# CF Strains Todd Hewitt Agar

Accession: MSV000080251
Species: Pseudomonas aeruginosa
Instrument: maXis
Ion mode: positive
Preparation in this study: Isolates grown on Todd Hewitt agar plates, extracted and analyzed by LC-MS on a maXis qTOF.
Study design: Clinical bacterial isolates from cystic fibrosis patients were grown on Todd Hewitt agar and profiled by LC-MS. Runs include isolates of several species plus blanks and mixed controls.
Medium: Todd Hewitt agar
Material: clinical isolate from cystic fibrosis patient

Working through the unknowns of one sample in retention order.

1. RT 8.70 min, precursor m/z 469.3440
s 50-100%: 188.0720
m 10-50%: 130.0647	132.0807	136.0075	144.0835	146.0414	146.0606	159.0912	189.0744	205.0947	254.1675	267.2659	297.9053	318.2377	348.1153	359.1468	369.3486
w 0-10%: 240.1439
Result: The ion is C29H45N2O3+.

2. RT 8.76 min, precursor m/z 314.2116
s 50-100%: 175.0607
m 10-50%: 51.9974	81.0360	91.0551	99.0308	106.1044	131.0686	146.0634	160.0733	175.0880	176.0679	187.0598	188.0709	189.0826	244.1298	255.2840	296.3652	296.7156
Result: C20H28NO2+; most likely C20H27NO2 as [M+H]+. No structure assigned. Much of the strong signal is not assigned to this ion.

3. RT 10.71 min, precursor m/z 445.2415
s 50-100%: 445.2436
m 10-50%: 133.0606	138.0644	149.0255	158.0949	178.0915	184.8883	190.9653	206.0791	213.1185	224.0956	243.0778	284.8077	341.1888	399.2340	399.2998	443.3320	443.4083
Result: Neutral losses: CH2O2 to 399.2340.

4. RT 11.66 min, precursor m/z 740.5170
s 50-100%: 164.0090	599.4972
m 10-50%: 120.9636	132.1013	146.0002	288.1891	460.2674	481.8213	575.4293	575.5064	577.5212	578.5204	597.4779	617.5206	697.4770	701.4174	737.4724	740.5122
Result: Neutral losses: C2H8NO4P to 599.4972.

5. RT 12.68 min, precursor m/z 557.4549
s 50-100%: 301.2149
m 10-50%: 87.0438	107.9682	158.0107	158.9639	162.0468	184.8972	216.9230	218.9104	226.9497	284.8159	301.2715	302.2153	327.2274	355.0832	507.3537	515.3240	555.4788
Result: Best ion formula, uncertain: C36H61O4+. Much of the strong signal is not assigned to this ion.
